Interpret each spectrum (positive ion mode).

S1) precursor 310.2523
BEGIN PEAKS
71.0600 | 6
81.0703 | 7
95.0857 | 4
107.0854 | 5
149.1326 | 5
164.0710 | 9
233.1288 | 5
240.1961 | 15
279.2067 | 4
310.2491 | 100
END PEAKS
Precursor loses CH5N to 279.2067. Small ions: 149.1326 C11H17+, 107.0854 C8H11+, 95.0857 C7H11+, 81.0703 C6H9+, 71.0600 C3H7N2+. Ranked ion formulas (unconfirmed): C17H32N3O2+, score 0.17. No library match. It comes off at 25.2 min.

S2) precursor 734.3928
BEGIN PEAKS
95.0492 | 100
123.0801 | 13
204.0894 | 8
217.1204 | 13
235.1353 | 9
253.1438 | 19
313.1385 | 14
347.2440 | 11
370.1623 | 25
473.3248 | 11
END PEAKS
No formula scored well. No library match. It comes off at 25.2 min.

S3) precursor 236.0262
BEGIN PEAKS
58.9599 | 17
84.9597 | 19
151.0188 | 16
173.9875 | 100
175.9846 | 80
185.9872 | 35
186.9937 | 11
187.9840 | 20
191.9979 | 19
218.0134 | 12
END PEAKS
Tentative composition C9H12Cl2NO2+. Confidence 0.60. It comes off at 25.2 min.
Annotated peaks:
- 84.9597: CH3Cl2+
- 151.0188: C8H6ClN+•
- 173.9875: C7H6Cl2N+ (loss of C2H6O2)
- 185.9872: C8H6Cl2N+ (loss of CH6O2)
- 191.9979: C7H8Cl2NO+ (loss of C2H4O)
- 218.0134: C9H10Cl2NO+ (loss of H2O)

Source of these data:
Organism or sample type: Nocardia
Acquired on: maXis
Study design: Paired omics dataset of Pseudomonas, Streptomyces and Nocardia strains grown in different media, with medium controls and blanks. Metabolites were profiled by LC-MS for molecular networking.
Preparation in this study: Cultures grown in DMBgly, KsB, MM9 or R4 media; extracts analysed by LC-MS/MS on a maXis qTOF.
This injection: strain: IFM0406; medium: MM9
Dataset: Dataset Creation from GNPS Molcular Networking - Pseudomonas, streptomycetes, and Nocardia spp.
